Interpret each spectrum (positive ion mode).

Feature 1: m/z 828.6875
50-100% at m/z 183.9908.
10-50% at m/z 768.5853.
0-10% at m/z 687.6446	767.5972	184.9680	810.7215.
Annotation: Tentative composition C48H95NO7P+. A better scan would help confirm this. Retention 24.1 min.

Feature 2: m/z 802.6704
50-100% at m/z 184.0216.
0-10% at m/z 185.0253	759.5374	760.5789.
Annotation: Tentative composition C46H93NO7P+. A better scan would help confirm this. Retention 24.1 min.

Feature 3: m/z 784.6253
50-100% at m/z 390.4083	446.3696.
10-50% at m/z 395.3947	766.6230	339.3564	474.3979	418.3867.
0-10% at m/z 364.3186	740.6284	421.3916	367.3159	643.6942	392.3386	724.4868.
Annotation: Tentative composition C45H87NO7P+. Retention 24.1 min.

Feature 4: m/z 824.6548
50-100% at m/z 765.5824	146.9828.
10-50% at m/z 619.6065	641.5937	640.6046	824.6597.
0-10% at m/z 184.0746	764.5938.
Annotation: Tentative composition C46H92NNaO7P+. Class: Glycerophospholipids. (p = 0.64). Retention 24.2 min.
Annotated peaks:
- 824.6597 precursor
- 765.5824 C43H83NaO7P+ loss of C3H9N
- 619.6065 C41H79O3+
- 146.9828 C2H5NaO4P+

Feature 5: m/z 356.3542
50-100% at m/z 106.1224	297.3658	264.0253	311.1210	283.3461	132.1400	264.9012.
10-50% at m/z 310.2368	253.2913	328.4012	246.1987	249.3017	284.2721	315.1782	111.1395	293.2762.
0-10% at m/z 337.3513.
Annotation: Ion formula C22H46NO2+; adduct and structure open. Retention 24.2 min.

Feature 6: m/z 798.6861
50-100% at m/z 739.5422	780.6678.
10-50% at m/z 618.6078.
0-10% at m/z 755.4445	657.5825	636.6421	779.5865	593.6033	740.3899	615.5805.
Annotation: Tentative composition C47H92NO8+. Retention 24.2 min.

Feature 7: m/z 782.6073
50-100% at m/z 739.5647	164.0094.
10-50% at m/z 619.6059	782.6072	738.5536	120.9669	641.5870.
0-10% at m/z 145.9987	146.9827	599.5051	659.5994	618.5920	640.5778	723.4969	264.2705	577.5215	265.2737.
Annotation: A weak lead: PE O-38:1, C43H86NO7P, [M+Na]+. (p = 0.89). Retention 24.3 min.
Annotated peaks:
- 782.6072 precursor
- 739.5647 C41H81NaO7P+ loss of C2H5N
- 659.5994 C41H80NaO4+ loss of C2H6NO3P
- 641.5870 C41H78NaO3+ loss of C2H8NO4P
- 619.6059 C41H79O3+ loss of C2H7NNaO4P
- 164.0094 C2H8NNaO4P+
- 146.9827 C2H5NaO4P+
- 145.9987 C2H6NNaO3P+

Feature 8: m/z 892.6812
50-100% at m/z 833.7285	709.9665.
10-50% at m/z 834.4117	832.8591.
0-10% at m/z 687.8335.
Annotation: Ion formula C50H96NNaO8P+; adduct and structure open. A better scan would help confirm this. Much of the strong signal is not assigned to this ion. Retention 24.3 min.

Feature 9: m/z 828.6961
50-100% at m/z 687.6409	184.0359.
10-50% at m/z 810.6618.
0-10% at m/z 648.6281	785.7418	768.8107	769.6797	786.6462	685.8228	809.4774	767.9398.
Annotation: Tentative composition C48H94NO9+. (p = 0.59). Retention 24.4 min.
Annotated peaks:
- 810.6618 C48H90O9+•

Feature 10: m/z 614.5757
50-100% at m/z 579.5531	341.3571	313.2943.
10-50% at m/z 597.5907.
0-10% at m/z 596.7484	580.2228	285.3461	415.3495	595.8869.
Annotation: Ion formula C37H76NO5+; adduct and structure open. A better scan would help confirm this. Much of the strong signal is not assigned to this ion. Retention 24.4 min.

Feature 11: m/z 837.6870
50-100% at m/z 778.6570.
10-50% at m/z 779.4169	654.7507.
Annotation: Ion formula C47H95N2NaO6P+; adduct and structure open. A better scan would help confirm this. Retention 24.4 min.

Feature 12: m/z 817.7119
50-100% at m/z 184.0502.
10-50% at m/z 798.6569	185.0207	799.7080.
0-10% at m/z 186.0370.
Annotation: Tentative composition C47H96N2O6P+. The selected precursor is its M+2 isotope peak. (p = 0.55). Retention 24.4 min.

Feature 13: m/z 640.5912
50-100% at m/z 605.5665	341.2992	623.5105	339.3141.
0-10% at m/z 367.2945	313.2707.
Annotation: Tentative composition C39H78NO5+. Much of the strong signal is not assigned to this ion. Retention 24.5 min.

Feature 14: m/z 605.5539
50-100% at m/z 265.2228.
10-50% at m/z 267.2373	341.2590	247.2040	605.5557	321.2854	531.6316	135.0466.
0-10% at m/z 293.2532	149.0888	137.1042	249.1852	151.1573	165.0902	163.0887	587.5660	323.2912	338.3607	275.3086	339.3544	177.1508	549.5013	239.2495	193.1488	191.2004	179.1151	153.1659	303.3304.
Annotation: Ion formula C39H73O4+; adduct and structure open. A better scan would help confirm this. Much of the strong signal is not assigned to this ion. Retention 24.5 min.

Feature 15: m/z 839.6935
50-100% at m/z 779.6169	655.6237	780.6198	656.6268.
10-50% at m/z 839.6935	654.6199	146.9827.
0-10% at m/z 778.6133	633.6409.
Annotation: Tentative composition C47H95N2NaO6P+. The selected precursor is its M+2 isotope peak. (p = 0.58). Retention 24.5 min.

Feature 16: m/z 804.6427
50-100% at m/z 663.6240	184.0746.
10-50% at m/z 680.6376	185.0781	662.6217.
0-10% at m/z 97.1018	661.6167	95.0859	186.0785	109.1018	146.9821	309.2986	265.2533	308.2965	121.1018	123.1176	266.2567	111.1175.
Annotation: Tentative composition C45H89NO8P+. The selected precursor is its M+2 isotope peak. (p = 0.63). Retention 24.5 min.

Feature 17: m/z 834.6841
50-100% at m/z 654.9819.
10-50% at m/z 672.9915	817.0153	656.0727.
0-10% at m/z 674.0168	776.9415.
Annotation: Ion formula C48H93NNaO8+; adduct and structure open. This ion alone may not settle the call. Retention 24.6 min.

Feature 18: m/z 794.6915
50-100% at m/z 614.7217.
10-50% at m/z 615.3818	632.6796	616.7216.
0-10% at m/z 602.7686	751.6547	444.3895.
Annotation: Tentative composition C48H92NO7+. A better scan would help confirm this. Much of the strong signal is not assigned to this ion. Retention 24.6 min.

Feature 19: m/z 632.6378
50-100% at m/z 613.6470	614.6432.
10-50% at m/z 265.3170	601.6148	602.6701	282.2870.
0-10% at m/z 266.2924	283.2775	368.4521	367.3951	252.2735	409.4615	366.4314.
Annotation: Likely inorganic or metal-containing ion. A better scan would help confirm this. (p = 0.78). Retention 24.6 min.

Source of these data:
Organism or sample type: Homo sapiens
Instrument: LTQ Orbitrap Velos
Preparation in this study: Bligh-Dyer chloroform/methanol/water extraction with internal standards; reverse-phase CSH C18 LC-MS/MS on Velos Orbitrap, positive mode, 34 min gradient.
Material: cells
Strain: HEK293T
Time: 48 h
Project: A global lipid map reveals host dependency factors conserved across SARS-CoV-2 variants
Keywords: SARS-CoV-2, coronavirus, COVID-19, lipidomics, triacylglycerol, lipid droplets
